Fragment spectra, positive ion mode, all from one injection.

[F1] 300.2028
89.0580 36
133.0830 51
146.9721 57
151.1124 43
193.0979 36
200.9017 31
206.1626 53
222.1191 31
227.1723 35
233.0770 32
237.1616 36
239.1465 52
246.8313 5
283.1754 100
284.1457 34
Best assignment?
The ion is C12H30NO7+. A better scan would help confirm this. Some main peaks are unassigned, so the spectrum may be mixed. Elutes at 124 s.

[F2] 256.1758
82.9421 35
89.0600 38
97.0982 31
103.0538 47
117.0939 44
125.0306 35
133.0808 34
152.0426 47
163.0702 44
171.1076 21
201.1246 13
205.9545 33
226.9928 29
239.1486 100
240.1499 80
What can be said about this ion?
The ion is C10H26NO6+. A better scan would help confirm this. Some main peaks are unassigned, so the spectrum may be mixed. Elutes at 119 s.

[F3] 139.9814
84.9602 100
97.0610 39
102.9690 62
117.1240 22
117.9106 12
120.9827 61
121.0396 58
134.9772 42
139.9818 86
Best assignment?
Likely inorganic or metal-containing ion. A better scan would help confirm this. Elutes at 114 s.

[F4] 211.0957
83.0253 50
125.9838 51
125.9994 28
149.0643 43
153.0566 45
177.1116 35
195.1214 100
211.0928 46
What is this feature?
The ion is C11H15O4+. A better scan would help confirm this. Some main peaks are unassigned, so the spectrum may be mixed. Elutes at 79 s.

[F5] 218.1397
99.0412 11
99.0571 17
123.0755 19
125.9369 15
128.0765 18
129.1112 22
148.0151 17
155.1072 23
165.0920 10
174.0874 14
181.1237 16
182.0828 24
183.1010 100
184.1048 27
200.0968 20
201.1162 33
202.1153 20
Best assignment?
Ion formula probably C10H20NO4+. Elutes at 123 s.

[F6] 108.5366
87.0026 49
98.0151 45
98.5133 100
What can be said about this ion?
Likely inorganic or metal-containing ion. A better scan would help confirm this. Elutes at 77 s.

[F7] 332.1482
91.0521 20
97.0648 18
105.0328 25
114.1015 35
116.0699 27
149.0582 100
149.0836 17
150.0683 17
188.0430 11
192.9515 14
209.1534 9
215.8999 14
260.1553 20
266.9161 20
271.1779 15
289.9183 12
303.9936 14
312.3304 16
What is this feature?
Ion formula probably C18H22NO5+. A better scan would help confirm this. Elutes at 72 s.
Assigned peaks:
149.0582: C9H9O2+
105.0328: C7H5O+
97.0648: C6H9O+

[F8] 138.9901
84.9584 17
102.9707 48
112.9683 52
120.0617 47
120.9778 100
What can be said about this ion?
Likely calcium adduct ion: CaCH7O5+. A better scan would help confirm this. Elutes at 98 s.

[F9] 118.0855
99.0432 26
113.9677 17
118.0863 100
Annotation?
Ion formula probably C5H12NO2+. Elutes at 122 s.

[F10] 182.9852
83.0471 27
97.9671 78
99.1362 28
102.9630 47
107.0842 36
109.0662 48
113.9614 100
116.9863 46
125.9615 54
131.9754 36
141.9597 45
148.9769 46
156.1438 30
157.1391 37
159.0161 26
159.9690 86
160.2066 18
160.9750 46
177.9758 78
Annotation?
Likely inorganic or metal-containing ion. A better scan would help confirm this. Elutes at 86 s.

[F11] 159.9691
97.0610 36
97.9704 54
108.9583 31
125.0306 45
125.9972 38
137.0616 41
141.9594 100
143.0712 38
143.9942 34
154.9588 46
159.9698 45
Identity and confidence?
Ion formula probably C4H2NO4S+. A better scan would help confirm this. Elutes at 96 s.

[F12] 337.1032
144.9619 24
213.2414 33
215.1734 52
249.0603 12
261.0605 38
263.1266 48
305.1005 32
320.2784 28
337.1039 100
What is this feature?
Ion formula probably C18H18NaO5+. Another ion of the same compound would help confirm this. Some main peaks are unassigned, so the spectrum may be mixed. Elutes at 88 s.

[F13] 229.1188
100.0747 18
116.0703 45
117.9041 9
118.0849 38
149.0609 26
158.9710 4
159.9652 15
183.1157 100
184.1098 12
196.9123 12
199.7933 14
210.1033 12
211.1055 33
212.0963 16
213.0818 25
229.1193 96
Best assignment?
The ion is C10H17N2O4+. A better scan would help confirm this. Elutes at 106 s.

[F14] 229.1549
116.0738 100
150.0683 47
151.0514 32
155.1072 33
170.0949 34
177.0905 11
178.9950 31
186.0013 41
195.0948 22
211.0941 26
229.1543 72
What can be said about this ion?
Ion formula probably C11H21N2O3+. A better scan would help confirm this. Some main peaks are unassigned, so the spectrum may be mixed. Elutes at 111 s.

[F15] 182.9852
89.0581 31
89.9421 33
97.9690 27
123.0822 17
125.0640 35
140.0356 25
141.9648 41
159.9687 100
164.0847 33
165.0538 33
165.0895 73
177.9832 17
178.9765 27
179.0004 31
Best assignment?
Likely inorganic or metal-containing ion. A better scan would help confirm this. Elutes at 117 s.

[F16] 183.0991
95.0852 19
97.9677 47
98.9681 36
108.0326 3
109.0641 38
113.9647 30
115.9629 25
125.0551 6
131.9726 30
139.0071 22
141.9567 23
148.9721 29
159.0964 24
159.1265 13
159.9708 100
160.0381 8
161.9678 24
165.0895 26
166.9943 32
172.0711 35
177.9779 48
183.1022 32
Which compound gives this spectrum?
Likely inorganic or metal-containing ion. A better scan would help confirm this. Elutes at 87 s.

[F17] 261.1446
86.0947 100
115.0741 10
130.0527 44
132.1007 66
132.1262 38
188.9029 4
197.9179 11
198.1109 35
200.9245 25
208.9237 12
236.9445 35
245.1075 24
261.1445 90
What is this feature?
Likely formula C11H20N2O5 ([M+H]+, ion C11H21N2O5+). Elutes at 102 s.

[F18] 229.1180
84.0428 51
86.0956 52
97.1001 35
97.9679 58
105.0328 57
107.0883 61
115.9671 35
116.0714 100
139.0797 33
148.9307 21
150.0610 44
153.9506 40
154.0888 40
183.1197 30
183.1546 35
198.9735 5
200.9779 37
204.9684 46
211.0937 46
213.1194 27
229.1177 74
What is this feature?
Ion formula probably C10H17N2O4+. A better scan would help confirm this. Some main peaks are unassigned, so the spectrum may be mixed. Elutes at 75 s.

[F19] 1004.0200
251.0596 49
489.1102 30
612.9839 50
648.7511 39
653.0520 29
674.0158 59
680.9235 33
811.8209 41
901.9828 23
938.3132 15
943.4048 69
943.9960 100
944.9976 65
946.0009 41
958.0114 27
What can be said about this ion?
Losses from the precursor: CH2O2 to 958.0114, C2H4O2 to 943.9960. No confident formula. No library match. Elutes at 82 s.

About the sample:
Organism: Homo sapiens
Mass spectrometer: maXis
Treatment: personal products before study
Time: week 0.5
Material: skin swab, Face
Method: C18 positive ESI, maXis Q-TOF
Clinical group: healthy
Project: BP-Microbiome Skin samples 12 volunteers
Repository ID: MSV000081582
